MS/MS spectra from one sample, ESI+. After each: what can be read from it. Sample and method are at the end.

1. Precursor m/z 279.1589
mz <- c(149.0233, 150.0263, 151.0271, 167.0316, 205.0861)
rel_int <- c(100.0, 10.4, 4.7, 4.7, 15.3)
Ion C16H23O4+, likely [M+H]+ of C16H22O4; structure open. This scan alone may not settle the call. Eluted at 487 s.
Possible structures for C16H22O4 [M+H]+ (probability): Dibutyl phthalate, CCCCOC(=O)c1ccccc1C(=O)OCCCC: 21%; Diisobutyl phthalate, CC(C)COC(=O)c1ccccc1C(=O)OCC(C)C: 4%; Octyl hydrogen phthalate, CCCCCCCCOC(=O)c1ccccc1C(=O)O: 3%; Butyl isobutyl phthalate, CCCCOC(=O)c1ccccc1C(=O)OCC(C)C: 3%; none of these: 69%
Peaks: 205.0861 C12H13O3+ (loss of C4H10O); 149.0233 C8H5O3+

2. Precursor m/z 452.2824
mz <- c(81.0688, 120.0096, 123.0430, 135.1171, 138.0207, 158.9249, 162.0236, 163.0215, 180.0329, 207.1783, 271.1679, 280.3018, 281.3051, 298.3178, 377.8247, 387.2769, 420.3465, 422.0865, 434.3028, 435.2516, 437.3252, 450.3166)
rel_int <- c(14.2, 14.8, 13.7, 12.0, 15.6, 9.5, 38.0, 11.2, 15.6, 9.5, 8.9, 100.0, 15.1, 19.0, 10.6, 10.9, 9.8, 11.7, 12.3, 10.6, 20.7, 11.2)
Low-mass fragments fit 135.1171 C10H15+. Eluted at 490 s.

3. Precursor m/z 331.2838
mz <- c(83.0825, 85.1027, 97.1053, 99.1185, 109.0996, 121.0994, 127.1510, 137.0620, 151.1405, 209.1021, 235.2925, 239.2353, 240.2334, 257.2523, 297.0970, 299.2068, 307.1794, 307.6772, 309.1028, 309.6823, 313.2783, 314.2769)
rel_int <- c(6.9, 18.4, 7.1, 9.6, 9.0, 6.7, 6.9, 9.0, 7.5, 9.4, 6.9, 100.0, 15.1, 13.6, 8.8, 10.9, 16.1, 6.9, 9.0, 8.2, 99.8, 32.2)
Ion C19H39O4+, likely [M+H]+ of C19H38O4; structure open. Some main peaks are unassigned, so the spectrum may be mixed. Eluted at 492 s.

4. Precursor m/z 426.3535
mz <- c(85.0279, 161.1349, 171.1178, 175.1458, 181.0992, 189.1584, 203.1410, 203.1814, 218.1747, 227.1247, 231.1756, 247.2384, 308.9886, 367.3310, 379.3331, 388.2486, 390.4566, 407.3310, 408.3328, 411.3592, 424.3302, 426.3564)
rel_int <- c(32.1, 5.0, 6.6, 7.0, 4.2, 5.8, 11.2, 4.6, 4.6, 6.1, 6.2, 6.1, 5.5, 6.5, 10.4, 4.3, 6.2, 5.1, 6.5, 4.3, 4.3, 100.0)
Low-mass fragments fit 85.0279 C4H5O2+. Eluted at 494 s.

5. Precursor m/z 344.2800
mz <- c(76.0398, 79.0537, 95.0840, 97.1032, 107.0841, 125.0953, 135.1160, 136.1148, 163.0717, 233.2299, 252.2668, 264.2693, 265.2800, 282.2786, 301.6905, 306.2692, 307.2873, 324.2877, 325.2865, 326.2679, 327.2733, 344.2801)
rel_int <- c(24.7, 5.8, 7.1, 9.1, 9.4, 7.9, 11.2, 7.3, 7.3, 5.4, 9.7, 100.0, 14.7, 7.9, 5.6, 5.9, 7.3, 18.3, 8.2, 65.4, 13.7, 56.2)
Tentative composition C19H38NO4+. Eluted at 496 s.
Peaks: 344.2801 C19H38NO4+ precursor; 326.2679 C19H36NO3+ (loss of H2O); 282.2786 C18H36NO+ (loss of CH2O3); 264.2693 C18H34N+ (loss of CH4O4); 135.1160 C10H15+; 125.0953 C8H13O+; 79.0537 C6H7+; 76.0398 C2H6NO2+

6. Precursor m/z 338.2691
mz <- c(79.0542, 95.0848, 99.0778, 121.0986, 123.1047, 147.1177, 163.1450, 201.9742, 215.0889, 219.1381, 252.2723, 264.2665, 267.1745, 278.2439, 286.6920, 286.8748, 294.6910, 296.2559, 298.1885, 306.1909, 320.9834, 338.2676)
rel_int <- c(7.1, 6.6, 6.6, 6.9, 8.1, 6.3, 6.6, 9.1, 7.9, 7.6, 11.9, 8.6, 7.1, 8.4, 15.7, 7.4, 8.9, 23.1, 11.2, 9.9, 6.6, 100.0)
Tentative composition C20H36NO3+. Eluted at 497 s.

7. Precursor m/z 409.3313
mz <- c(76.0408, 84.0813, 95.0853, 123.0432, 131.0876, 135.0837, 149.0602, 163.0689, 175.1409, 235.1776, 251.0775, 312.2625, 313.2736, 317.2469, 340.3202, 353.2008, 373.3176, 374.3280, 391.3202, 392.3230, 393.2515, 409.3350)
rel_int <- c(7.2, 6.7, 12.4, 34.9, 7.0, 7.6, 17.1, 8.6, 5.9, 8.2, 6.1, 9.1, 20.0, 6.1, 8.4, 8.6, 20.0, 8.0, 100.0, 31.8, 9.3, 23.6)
Ion C25H45O4+, likely [M+H]+ of C25H44O4; structure open. Eluted at 497 s.
Peaks: 409.3350 C25H45O4+ precursor; 391.3202 C25H43O3+ (loss of H2O); 313.2736 C19H37O3+ (loss of C6H8O); 149.0602 C9H9O2+; 123.0432 C7H7O2+; 95.0853 C7H11+

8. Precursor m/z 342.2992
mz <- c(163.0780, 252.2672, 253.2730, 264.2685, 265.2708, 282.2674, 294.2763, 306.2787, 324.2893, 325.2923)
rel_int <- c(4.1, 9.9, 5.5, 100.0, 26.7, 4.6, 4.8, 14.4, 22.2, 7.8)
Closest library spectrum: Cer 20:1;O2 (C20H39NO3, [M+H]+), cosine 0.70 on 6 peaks; too weak to name it. Formula candidates: C20H40NO3+ 0.94. If right, neutral C20H39NO3, [M+H]+. Under C20H40NO3+: main product ions: 324.2893 C20H38NO2+, 306.2787 C20H36NO+, 264.2685 C18H34N+. Precursor loses H2O to 324.2893, 2 H2O to 306.2787. Eluted at 498 s.

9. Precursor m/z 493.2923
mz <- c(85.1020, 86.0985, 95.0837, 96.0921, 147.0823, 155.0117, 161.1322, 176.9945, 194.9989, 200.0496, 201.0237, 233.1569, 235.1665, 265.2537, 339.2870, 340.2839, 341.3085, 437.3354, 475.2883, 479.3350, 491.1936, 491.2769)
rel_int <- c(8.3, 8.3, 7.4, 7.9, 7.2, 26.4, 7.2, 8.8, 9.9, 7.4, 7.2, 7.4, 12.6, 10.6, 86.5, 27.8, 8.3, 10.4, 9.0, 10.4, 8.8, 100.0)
Tentative composition C29H42NaO5+. Eluted at 499 s.

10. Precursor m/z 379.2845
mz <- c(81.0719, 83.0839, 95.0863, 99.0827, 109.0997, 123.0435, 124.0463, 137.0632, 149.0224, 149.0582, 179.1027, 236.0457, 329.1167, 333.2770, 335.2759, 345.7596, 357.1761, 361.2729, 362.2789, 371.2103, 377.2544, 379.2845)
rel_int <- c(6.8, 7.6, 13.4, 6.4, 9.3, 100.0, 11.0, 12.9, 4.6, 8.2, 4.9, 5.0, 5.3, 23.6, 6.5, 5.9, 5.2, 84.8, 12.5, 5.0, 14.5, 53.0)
Ion C23H39O4+, likely [M+H]+ of C23H38O4; structure open. This scan alone may not settle the call. Eluted at 504 s.
Peaks: 379.2845 C23H39O4+ precursor; 361.2729 C23H37O3+ (loss of H2O); 149.0224 C8H5O3+; 123.0435 C7H7O2+; 95.0863 C7H11+

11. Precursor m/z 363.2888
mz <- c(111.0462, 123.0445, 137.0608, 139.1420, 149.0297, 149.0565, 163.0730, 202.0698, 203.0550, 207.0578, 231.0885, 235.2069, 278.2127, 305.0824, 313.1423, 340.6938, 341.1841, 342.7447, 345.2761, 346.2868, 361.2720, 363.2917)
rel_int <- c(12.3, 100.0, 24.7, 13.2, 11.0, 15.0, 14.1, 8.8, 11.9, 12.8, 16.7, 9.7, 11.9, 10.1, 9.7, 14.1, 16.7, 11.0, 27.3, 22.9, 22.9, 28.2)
Tentative composition C23H39O3+. May be an in-source fragment. Eluted at 505 s.

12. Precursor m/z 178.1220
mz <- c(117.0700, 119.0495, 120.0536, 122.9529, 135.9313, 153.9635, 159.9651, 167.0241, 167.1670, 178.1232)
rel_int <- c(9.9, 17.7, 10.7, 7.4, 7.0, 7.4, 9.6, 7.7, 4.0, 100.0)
The ion is C11H16NO+. This scan alone may not settle the call. Eluted at 505 s.

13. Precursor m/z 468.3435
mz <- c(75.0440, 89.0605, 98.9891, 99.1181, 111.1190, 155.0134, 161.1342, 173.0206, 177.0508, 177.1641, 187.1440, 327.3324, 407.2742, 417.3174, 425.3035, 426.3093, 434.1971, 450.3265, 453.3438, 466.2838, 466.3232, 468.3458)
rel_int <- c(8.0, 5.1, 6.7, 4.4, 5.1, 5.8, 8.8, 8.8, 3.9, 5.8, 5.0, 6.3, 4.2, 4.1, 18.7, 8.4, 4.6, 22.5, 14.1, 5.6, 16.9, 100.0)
The ion is C23H51NO6P+. This scan alone may not settle the call. Eluted at 514 s.

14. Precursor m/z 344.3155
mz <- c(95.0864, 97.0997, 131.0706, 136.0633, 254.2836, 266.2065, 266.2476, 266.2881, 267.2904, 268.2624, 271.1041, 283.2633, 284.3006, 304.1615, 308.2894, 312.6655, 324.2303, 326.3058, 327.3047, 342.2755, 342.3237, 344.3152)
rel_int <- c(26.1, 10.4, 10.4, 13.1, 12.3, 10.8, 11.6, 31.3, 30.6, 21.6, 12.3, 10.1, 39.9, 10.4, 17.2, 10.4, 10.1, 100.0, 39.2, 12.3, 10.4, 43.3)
A weak lead: Cer 20:0;O2, C20H41NO3, [M+H]+. Eluted at 517 s.

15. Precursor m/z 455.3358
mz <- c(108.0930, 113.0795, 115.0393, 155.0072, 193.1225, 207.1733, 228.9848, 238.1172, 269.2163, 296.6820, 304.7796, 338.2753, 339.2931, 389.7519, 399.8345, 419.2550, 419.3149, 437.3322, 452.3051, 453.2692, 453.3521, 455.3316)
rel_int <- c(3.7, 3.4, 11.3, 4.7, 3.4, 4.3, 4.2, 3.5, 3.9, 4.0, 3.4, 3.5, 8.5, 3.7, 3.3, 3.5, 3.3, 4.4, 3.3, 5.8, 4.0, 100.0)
Precursor loses 2 H2O to 419.3149. Low-mass fragments fit 115.0393 C5H7O3+. Eluted at 517 s.

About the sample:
Species: Mus musculus
Acquired on: maXis
Dataset: CalTech murine model autism study
